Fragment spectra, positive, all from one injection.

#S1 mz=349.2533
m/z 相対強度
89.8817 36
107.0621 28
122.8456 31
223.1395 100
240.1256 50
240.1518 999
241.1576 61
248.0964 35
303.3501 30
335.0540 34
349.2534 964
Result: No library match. Ranked ion formulas (unconfirmed): C25H33O+ (score 0.44, explains 35%). Elutes at 6.3 min.

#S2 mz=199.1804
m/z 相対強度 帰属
74.0971 999 C4H12N+
100.0762 264 C5H10NO+ (loss of C6H13N)
107.3525 54
199.1811 270 C11H23N2O+ (precursor)
Result: Ion C11H23N2O+, likely [M+H]+ of C11H22N2O; structure open. Class: Organic carbonic acids and derivatives. Confidence 0.89. Elutes at 7.1 min.
Structure candidates for C11H22N2O [M+H]+, most likely first: 0.22 3-cyclohexyl-1,1-diethylurea, CCN(CC)C(=O)NC1CCCCC1 | 0.78 other

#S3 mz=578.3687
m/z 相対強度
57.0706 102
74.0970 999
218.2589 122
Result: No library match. Ranked ion formulas (unconfirmed): C32H52NO8+ (score 0.28, explains 45%). By mass alone: 74.0970 C4H12N+. Elutes at 5.9 min.

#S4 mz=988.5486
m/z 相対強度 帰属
70.0658 999 C4H8N+
72.0813 95 C4H10N+
120.0803 100 C8H10N+
127.0868 158 C6H11N2O+
136.0757 311 C8H10NO+
155.0814 336 C7H11N2O2+
171.1485 123
183.1482 76
197.1274 68
199.1438 193 C10H19N2O2+
217.1344 335 C13H17N2O+
229.1550 896 C11H21N2O3+
233.1291 71 C13H17N2O2+
245.1288 205 C14H17N2O2+
252.1340 70 C12H18N3O3+
261.1223 84
275.0718 67 C6H15N2O10+
286.1763 279 C13H24N3O4+
311.1509 61 C17H19N4O2+
337.2244 83 C17H29N4O3+
383.2287 644
627.3532 94
Result: Ion C51H74N9O11+, likely [M+H]+ of C51H73N9O11; structure open. Class: Carboxylic acids and derivatives. Confidence 0.90. Elutes at 3.3 min.

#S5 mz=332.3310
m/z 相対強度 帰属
52.0748 59
58.0657 440 C3H8N+
59.9715 59
91.0548 999 C7H7+
98.9275 65
178.8288 67
220.0585 284
220.0892 119
240.2688 345 C16H34N+ (loss of C7H8)
248.9784 75
303.3339 67
332.3310 913 C23H42N+ (precursor)
Result: [M]+ of C23H42N; a weak lead is Benzyl-dimethyl-tetradecylammonium, CCCCCCCCCCCCCC[N+](C)(C)Cc1ccccc1 or something close to it. Class: Benzene and substituted derivatives. This scan alone may not settle the call. Confidence 0.57. Elutes at 7.5 min.
Structure candidates for C23H42N [M]+, most likely first: 0.57 Benzyl-dimethyl-tetradecylammonium, CCCCCCCCCCCCCC[N+](C)(C)Cc1ccccc1 | 0.43 other

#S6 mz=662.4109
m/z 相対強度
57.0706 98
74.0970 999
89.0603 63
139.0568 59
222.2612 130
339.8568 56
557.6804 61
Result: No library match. Ranked ion formulas (unconfirmed): C33H60NO12+ (score 0.40, explains 47%). By mass alone: 89.0603 C4H9O2+, 74.0970 C4H12N+. Elutes at 5.7 min.

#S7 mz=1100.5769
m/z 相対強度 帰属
120.0810 90 C8H10N+
127.0867 99 C6H11N2O+
136.0757 232 C8H10NO+
155.0814 889 C7H11N2O2+
183.1492 881 C10H19N2O+
211.1441 73 C11H19N2O2+
213.0868 72 C9H13N2O4+
217.1335 426 C13H17N2O+
230.1134 648 C9H16N3O4+
235.1440 194 C13H19N2O2+
240.1704 210 C12H22N3O2+
245.1283 234 C14H17N2O2+
252.1341 374 C12H18N3O3+
263.1388 164 C14H19N2O3+
337.2232 999
360.1916 73 C19H26N3O4+
365.2183 702
577.2974 110
594.3243 736
609.3391 155
838.4448 162
871.4718 69
Result: [M+H]+ of C55H77N11O13; a weak lead is CCC(C)C(NC(=O)C1CCCN1C(=O)CNC(=O)C1CCCN1C(=O)C(Cc1ccccc1)NC(=O)C1CCCN1C(=O)C(Cc1ccc(O)cc1)NC(=O)C(N)C(C)C)C(=O)N1CCCC1C(=O)NC(CC(N)=O)C(=O)O or something close to it. Class: Carboxylic acids and derivatives. Confidence 0.51. Elutes at 3.0 min.
Structure candidates for C55H77N11O13 [M+H]+, most likely first: 0.20 CCC(C)C(NC(=O)C1CCCN1C(=O)CNC(=O)C1CCCN1C(=O)C(Cc1ccccc1)NC(=O)C1CCCN1C(=O)C(Cc1ccc(O)cc1)NC(=O)C(N)C(C)C)C(=O)N1CCCC1C(=O)NC(CC(N)=O)C(=O)O | 0.80 other

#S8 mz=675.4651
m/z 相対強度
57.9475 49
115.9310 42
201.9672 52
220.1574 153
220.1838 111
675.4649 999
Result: Composition C34H68NaO11+; not identified further. This ion alone may not settle the call. Elutes at 6.2 min.

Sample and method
The study covers: Botrytis cinerea, Bacillus subtilis
Acquired on: Q Exactive HF
Run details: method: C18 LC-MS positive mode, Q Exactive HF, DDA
Data set: Botrytis-Bacillus - Interaction
MassIVE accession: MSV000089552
